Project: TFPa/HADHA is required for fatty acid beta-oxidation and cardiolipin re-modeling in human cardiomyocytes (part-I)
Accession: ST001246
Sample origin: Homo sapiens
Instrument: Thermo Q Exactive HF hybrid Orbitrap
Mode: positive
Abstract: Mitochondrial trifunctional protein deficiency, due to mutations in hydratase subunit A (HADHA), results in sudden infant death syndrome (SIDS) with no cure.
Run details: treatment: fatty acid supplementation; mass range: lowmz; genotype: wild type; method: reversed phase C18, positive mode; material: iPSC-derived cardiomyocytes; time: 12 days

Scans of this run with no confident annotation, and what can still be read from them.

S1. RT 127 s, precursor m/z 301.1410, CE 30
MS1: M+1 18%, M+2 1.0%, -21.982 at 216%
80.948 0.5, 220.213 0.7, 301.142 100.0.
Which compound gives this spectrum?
The ion is C16H22NaO4+. A better scan would help confirm this.

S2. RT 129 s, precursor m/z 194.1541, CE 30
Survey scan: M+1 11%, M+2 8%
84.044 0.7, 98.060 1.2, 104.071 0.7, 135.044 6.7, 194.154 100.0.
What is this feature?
Tentative composition C12H20NO+. This spectrum alone may not be enough to confirm it.

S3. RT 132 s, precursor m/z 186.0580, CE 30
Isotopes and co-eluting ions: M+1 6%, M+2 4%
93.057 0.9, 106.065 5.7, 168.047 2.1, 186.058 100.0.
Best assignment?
Tentative composition C8H12NO2S+. This spectrum alone may not be enough to confirm it. (p = 0.68).
Fragment ions: 93.057: C6H7N+•; 106.065: C7H8N+; 168.047: C8H10NOS+; 186.058: C8H12NO2S+ precursor

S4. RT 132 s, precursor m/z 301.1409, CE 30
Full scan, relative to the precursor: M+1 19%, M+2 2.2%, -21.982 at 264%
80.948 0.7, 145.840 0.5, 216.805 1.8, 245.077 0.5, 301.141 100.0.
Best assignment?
The ion is C16H22NaO4+. A better scan would help confirm this.

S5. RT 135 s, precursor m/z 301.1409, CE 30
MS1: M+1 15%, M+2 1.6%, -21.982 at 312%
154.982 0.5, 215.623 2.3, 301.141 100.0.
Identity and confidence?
The ion is C16H22NaO4+. A better scan would help confirm this.

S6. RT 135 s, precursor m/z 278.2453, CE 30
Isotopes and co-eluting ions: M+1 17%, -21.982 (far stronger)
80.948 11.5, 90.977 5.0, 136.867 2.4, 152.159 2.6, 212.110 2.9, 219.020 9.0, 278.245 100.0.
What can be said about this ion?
The ion is C16H33NNaO+. Another ion of the same compound would help confirm this.

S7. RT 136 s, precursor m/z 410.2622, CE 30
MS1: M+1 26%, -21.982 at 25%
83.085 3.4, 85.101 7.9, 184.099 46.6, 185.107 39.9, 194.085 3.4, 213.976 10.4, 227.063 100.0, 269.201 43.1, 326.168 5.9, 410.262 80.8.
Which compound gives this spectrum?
Tentative composition C25H36N3S+. (p = 0.69).
Fragment ions: 85.101: C6H13+; 184.099: C12H12N2+•; 185.107: C12H13N2+; 227.063: C13H11N2S+; 269.201: C18H25N2+; 326.168: C19H24N3S+; 410.262: C25H36N3S+ precursor

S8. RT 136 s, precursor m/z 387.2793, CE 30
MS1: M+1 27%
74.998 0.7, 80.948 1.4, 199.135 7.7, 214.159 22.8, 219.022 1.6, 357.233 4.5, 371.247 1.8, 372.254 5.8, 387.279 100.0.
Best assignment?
[M+H]+ of C27H34N2; best candidate, uncertain: CC1=CC(C)(C)Nc2ccc(C(C)(C)c3ccc4c(c3)C(C)=CC(C)(C)N4)cc21. (p = 0.52).
Ranked candidates for C27H34N2 [M+H]+: 52% CC1=CC(C)(C)Nc2ccc(C(C)(C)c3ccc4c(c3)C(C)=CC(C)(C)N4)cc21; 6% CC(C)(c1ccc2c3c1CCCN3CCC2)c1ccc2c3c1CCCN3CCC2; 4% CC1=CC(C)(C)Nc2cc(C(C)(C)c3ccc4c(c3)NC(C)(C)C=C4C)ccc21; 38% other
Fragment ions: 199.135: C14H17N+•; 214.159: C15H20N+; 357.233: C25H29N2+; 387.279: C27H35N2+ precursor
